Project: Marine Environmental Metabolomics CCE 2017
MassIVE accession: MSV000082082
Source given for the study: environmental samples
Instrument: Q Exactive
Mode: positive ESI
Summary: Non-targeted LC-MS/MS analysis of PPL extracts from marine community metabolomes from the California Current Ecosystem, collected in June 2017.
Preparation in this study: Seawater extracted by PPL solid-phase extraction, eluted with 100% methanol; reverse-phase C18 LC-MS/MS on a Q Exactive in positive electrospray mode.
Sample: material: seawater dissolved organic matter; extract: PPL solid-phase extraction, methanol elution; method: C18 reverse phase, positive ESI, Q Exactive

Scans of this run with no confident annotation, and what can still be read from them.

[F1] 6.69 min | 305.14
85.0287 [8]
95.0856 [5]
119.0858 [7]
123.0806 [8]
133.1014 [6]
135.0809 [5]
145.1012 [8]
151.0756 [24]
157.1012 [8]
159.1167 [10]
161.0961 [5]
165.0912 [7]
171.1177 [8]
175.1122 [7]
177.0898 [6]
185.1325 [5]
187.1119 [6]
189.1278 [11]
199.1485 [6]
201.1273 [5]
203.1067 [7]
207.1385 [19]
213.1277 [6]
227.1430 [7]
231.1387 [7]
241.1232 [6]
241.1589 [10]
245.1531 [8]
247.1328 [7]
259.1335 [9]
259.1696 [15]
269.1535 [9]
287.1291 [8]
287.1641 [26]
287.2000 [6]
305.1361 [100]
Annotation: Fragments with one fitting formula: 159.1167 C12H15+, 151.0756 C9H11O2+, 135.0809 C9H11O+, 133.1014 C10H13+, 123.0806 C8H11O+, 119.0858 C9H11+, 95.0856 C7H11+, 85.0287 C4H5O2+.

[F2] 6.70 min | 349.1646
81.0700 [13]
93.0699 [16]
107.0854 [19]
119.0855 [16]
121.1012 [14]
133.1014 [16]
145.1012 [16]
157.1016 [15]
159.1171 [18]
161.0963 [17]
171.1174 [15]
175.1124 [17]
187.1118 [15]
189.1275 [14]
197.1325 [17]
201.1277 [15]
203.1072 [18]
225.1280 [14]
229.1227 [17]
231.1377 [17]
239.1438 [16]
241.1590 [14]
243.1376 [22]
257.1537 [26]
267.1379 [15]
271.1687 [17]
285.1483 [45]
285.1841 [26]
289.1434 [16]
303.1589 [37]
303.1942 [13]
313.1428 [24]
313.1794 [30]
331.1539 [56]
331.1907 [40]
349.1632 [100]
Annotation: Fragments with one fitting formula: 171.1174 C13H15+, 159.1171 C12H15+, 133.1014 C10H13+, 121.1012 C9H13+, 119.0855 C9H11+, 107.0854 C8H11+, 93.0699 C7H9+, 81.0700 C6H9+.

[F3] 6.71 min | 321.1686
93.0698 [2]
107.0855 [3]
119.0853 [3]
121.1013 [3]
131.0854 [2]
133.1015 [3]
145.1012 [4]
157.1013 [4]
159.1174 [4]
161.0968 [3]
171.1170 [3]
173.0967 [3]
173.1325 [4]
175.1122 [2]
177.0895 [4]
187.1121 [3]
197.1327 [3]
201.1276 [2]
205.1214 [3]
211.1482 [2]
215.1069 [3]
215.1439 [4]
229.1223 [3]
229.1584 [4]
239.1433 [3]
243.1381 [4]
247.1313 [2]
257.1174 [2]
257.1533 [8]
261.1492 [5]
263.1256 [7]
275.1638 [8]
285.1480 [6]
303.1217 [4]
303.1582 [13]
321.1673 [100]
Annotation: Fragments with one fitting formula: 173.1325 C13H17+, 171.1170 C13H15+, 159.1174 C12H15+, 133.1015 C10H13+, 131.0854 C10H11+, 121.1013 C9H13+, 119.0853 C9H11+, 107.0855 C8H11+, 93.0698 C7H9+.

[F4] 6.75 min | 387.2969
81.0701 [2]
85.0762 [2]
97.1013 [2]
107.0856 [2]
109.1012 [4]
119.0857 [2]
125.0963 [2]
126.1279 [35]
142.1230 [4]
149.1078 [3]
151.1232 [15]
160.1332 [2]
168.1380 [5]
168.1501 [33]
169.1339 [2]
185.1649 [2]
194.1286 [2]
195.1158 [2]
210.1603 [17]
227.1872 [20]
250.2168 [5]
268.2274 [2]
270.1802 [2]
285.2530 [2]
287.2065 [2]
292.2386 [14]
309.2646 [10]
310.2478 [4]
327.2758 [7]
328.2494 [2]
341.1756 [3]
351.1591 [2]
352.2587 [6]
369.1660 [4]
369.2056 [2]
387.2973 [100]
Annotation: Fragments with one fitting formula: 169.1339 C9H17N2O+, 160.1332 C8H18NO2+, 151.1232 C9H15N2+, 149.1078 C9H13N2+, 142.1230 C8H16NO+, 126.1279 C8H16N+, 125.0963 C8H13O+, 119.0857 C9H11+, 109.1012 C8H13+, 107.0856 C8H11+, 85.0762 C4H9N2+, 81.0701 C6H9+.

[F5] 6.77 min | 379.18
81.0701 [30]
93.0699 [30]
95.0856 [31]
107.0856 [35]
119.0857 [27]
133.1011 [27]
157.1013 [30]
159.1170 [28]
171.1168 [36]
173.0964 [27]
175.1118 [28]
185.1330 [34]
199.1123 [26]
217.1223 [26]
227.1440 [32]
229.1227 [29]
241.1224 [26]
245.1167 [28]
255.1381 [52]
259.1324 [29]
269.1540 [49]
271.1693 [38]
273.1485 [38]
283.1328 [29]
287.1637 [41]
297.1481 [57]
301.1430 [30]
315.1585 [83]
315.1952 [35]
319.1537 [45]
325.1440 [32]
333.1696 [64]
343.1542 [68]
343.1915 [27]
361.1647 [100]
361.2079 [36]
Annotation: Reads as calcium adduct ion (CaC16H34NO4Cl+).

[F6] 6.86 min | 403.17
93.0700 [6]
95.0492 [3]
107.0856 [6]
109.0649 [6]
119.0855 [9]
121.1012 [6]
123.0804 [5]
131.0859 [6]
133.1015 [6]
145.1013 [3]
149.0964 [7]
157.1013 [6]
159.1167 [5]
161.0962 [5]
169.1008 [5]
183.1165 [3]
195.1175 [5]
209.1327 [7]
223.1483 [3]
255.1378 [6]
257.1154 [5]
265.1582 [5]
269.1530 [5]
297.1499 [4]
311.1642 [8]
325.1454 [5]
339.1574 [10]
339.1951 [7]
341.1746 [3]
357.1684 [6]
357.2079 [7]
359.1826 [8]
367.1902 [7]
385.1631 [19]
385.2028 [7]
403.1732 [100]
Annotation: Fragments with one fitting formula: 169.1008 C13H13+, 159.1167 C12H15+, 149.0964 C10H13O+, 133.1015 C10H13+, 131.0859 C10H11+, 123.0804 C8H11O+, 121.1012 C9H13+, 119.0855 C9H11+, 109.0649 C7H9O+, 107.0856 C8H11+, 95.0492 C6H7O+, 93.0700 C7H9+.

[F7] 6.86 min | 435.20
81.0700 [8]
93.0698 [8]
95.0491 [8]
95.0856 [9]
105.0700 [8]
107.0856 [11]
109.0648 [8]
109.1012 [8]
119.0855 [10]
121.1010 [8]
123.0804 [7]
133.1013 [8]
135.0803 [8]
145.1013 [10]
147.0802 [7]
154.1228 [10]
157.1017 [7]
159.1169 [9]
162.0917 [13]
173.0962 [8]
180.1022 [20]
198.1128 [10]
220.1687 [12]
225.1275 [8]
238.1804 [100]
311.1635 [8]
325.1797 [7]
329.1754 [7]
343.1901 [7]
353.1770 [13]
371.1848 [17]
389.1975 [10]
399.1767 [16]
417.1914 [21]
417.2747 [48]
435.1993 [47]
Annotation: Fragments with one fitting formula: 159.1169 C12H15+, 154.1228 C9H16NO+, 147.0802 C10H11O+, 135.0803 C9H11O+, 133.1013 C10H13+, 123.0804 C8H11O+, 121.1010 C9H13+, 119.0855 C9H11+, 109.1012 C8H13+, 109.0648 C7H9O+, 107.0856 C8H11+, 105.0700 C8H9+, 95.0856 C7H11+, 95.0491 C6H7O+, 93.0698 C7H9+, 81.0700 C6H9+.

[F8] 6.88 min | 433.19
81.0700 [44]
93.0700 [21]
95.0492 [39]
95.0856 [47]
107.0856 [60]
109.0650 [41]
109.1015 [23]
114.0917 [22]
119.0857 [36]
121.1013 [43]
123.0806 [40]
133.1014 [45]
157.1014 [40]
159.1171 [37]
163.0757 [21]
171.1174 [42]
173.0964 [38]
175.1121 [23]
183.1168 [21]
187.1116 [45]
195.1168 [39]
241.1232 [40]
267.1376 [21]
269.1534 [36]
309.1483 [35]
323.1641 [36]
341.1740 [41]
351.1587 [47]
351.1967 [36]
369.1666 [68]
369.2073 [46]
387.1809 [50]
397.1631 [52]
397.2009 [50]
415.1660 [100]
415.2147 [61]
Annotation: Fragments with one fitting formula: 171.1174 C13H15+, 159.1171 C12H15+, 133.1014 C10H13+, 123.0806 C8H11O+, 121.1013 C9H13+, 119.0857 C9H11+, 114.0917 C6H12NO+, 109.1015 C8H13+, 109.0650 C7H9O+, 107.0856 C8H11+, 95.0856 C7H11+, 95.0492 C6H7O+, 93.0700 C7H9+, 81.0700 C6H9+.

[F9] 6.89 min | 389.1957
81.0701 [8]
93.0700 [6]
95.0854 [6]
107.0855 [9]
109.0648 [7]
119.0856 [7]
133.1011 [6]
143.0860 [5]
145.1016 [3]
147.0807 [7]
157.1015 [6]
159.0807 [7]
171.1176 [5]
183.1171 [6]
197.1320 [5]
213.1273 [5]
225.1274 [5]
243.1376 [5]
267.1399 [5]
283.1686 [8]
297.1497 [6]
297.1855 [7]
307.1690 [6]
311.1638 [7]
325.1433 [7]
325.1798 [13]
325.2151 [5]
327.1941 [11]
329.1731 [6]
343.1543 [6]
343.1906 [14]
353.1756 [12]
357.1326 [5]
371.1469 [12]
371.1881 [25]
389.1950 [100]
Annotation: Fragments with one fitting formula: 143.0860 C11H11+, 133.1011 C10H13+, 119.0856 C9H11+, 109.0648 C7H9O+, 107.0855 C8H11+, 95.0854 C7H11+, 93.0700 C7H9+, 81.0701 C6H9+.

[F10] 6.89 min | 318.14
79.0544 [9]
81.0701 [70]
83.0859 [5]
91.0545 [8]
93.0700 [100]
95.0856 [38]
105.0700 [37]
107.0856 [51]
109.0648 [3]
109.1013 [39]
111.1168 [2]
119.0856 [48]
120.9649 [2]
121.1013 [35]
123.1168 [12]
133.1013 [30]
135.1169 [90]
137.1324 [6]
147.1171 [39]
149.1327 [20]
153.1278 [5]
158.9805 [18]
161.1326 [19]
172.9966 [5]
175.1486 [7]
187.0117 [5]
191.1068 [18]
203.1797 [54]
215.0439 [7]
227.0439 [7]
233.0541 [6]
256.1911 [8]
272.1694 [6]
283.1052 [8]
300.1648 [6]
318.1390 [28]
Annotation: Fragments with one fitting formula: 109.1013 C8H13+, 107.0856 C8H11+, 105.0700 C8H9+, 95.0856 C7H11+, 93.0700 C7H9+, 91.0545 C7H7+, 83.0859 C6H11+, 81.0701 C6H9+, 79.0544 C6H7+.

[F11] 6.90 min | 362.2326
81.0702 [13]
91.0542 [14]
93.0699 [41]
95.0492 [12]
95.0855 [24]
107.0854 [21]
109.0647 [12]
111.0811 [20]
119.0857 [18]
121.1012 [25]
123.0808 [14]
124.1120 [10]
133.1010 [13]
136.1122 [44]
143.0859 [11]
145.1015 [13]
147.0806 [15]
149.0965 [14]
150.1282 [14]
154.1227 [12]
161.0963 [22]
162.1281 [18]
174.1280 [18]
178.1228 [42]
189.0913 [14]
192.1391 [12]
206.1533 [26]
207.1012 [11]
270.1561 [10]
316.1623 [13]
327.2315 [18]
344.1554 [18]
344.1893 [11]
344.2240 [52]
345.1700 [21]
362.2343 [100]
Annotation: Fragments with one fitting formula: 174.1280 C12H16N+, 162.1281 C11H16N+, 154.1227 C9H16NO+, 150.1282 C10H16N+, 149.0965 C10H13O+, 143.0859 C11H11+, 136.1122 C9H14N+, 133.1010 C10H13+, 124.1120 C8H14N+, 123.0808 C8H11O+, 121.1012 C9H13+, 119.0857 C9H11+, 111.0811 C7H11O+, 109.0647 C7H9O+, 107.0854 C8H11+, 95.0855 C7H11+, 95.0492 C6H7O+, 93.0699 C7H9+, 91.0542 C7H7+, 81.0702 C6H9+.

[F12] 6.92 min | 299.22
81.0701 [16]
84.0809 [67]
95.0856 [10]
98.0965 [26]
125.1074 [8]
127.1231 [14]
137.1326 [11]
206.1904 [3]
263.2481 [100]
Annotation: Fragments with one fitting formula: 137.1326 C10H17+, 127.1231 C7H15N2+, 125.1074 C7H13N2+, 98.0965 C6H12N+, 95.0856 C7H11+, 84.0809 C5H10N+, 81.0701 C6H9+.

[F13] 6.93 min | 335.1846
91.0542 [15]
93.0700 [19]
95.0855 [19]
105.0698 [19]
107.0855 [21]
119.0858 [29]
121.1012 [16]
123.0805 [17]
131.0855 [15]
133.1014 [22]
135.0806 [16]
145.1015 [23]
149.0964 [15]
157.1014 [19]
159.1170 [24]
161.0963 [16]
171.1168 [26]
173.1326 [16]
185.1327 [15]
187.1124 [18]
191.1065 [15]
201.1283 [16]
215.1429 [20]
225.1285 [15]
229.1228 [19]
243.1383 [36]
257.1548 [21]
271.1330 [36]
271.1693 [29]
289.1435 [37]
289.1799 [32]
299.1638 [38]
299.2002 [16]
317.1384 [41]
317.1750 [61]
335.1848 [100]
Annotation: Fragments with one fitting formula: 173.1326 C13H17+, 171.1168 C13H15+, 159.1170 C12H15+, 149.0964 C10H13O+, 135.0806 C9H11O+, 133.1014 C10H13+, 131.0855 C10H11+, 123.0805 C8H11O+, 121.1012 C9H13+, 119.0858 C9H11+, 107.0855 C8H11+, 105.0698 C8H9+, 95.0855 C7H11+, 93.0700 C7H9+, 91.0542 C7H7+.

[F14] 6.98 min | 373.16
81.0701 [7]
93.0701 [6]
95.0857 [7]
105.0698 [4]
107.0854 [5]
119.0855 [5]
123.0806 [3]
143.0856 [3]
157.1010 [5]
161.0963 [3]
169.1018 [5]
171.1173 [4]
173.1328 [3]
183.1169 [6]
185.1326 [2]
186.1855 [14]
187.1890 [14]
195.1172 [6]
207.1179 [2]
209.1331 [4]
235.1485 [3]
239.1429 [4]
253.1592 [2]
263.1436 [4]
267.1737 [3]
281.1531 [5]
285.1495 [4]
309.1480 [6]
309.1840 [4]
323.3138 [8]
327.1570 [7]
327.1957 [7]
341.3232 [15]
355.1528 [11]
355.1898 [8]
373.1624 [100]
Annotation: Fragments with one fitting formula: 173.1328 C13H17+, 171.1173 C13H15+, 169.1018 C13H13+, 143.0856 C11H11+, 123.0806 C8H11O+, 119.0855 C9H11+, 107.0854 C8H11+, 105.0698 C8H9+, 95.0857 C7H11+, 93.0701 C7H9+, 81.0701 C6H9+.

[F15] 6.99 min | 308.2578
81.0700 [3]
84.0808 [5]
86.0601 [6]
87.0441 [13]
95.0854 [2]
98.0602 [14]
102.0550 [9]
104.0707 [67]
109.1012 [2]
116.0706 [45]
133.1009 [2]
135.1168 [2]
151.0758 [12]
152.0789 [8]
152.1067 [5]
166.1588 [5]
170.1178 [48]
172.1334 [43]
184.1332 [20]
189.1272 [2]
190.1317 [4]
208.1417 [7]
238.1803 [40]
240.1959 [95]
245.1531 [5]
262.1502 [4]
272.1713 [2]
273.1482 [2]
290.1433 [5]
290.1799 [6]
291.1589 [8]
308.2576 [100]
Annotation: Fragments with one fitting formula: 172.1334 C9H18NO2+, 170.1178 C9H16NO2+, 151.0758 C9H11O2+, 116.0706 C5H10NO2+, 104.0707 C4H10NO2+, 102.0550 C4H8NO2+, 98.0602 C5H8NO+, 87.0441 C4H7O2+, 86.0601 C4H8NO+, 84.0808 C5H10N+.

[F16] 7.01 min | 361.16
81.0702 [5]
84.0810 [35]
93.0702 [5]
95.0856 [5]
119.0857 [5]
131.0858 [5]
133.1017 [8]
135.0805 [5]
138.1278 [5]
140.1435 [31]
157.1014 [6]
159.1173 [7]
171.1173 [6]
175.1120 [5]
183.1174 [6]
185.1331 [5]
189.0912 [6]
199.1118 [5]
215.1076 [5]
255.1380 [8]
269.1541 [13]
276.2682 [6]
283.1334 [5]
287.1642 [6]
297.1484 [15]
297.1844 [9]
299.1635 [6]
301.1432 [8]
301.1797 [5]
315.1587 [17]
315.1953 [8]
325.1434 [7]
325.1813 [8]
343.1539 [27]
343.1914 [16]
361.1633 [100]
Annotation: Reads as calcium adduct ion (CaC15H31NO4S+).
